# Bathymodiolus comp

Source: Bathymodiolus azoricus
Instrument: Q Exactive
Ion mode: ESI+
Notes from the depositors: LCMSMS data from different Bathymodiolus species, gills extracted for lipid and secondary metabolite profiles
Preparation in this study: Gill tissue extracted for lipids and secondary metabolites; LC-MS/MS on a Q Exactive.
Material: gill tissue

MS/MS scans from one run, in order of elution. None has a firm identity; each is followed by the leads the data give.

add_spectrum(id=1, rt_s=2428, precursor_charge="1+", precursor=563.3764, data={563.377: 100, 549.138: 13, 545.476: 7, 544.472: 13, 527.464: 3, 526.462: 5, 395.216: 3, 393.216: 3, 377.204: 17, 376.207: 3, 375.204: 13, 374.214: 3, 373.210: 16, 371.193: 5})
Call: Composition C27H56NaO10+; not identified further. This ion alone may not settle the call.

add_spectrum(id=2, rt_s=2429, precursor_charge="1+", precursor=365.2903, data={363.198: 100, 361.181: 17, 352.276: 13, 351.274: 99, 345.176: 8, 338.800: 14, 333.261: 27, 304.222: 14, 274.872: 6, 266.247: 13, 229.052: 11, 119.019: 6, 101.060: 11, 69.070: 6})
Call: Small ions: 101.060 C5H9O2+, 69.070 C5H9+.

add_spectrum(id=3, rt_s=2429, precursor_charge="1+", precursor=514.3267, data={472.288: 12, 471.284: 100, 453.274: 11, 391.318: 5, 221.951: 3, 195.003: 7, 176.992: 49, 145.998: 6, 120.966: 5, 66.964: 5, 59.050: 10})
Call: Probably LPE O-20:2, C25H50NO6P, as [M+Na]+.
Peak assignments: 471.284 C23H45NaO6P+; 453.274 C23H43NaO5P+; 391.318 C23H44NaO3+; 195.003 C3H9NaO6P+; 176.992 C3H7NaO5P+; 145.998 C2H6NNaO3P+; 59.050 C3H7O+

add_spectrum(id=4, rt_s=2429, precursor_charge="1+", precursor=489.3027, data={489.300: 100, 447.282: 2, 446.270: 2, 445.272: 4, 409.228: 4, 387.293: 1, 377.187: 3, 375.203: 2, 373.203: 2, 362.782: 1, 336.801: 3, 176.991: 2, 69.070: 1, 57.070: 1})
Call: Small ions: 69.070 C5H9+, 57.070 C4H9+.

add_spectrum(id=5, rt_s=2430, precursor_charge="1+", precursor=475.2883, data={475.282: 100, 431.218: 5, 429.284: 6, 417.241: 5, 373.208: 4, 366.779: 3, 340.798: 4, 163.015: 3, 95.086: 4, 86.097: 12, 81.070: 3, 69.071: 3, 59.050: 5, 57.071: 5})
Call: Losses from the precursor: CH2O2 to 429.284. Small ions: 95.086 C7H11+, 86.097 C5H12N+, 81.070 C6H9+, 69.071 C5H9+, 59.050 C3H7O+, 57.071 C4H9+.

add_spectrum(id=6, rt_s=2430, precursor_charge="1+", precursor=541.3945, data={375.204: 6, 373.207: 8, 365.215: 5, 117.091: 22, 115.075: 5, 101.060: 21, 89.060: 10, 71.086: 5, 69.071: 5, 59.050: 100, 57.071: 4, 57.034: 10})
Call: [M+H]+ of C27H56O10; best candidate, uncertain: PPG (9), CC(O)COC(C)COC(C)COC(C)COC(C)COC(C)COC(C)COC(C)COC(C)CO. Class: Organooxygen compounds.
Ranked candidates for C27H56O10 [M+H]+: PPG (9), CC(O)COC(C)COC(C)COC(C)COC(C)COC(C)COC(C)COC(C)COC(C)CO 0.61; none of these 0.39
Peak assignments: 373.207 C15H33O10+; 117.091 C6H13O2+; 115.075 C6H11O2+; 101.060 C5H9O2+; 89.060 C4H9O2+; 71.086 C5H11+; 69.071 C5H9+; 59.050 C3H7O+; 57.071 C4H9+; 57.034 C3H5O+

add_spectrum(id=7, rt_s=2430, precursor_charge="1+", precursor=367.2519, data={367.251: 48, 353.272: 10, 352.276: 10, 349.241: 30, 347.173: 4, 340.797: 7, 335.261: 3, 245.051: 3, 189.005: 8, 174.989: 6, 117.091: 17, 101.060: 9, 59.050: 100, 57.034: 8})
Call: Candidate ion formulas, none certain: C18H39O5S+ (47% of fragment height). If right, neutral C18H38O5S, [M+H]+. If C18H39O5S+: main product ions: 349.241 C18H37O4S+, 117.091 C6H13O2+, 101.060 C5H9O2+, 59.050 C3H7O+, 57.034 C3H5O+.

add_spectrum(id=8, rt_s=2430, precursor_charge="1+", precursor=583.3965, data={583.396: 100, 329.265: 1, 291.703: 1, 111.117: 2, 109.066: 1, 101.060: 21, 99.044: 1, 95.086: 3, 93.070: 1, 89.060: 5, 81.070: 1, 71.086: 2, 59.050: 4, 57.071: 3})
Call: Small ions: 111.117 C8H15+, 109.066 C7H9O+, 101.060 C5H9O2+, 95.086 C7H11+, 93.070 C7H9+, 89.060 C4H9O2+, 81.070 C6H9+, 59.050 C3H7O+, 57.071 C4H9+.
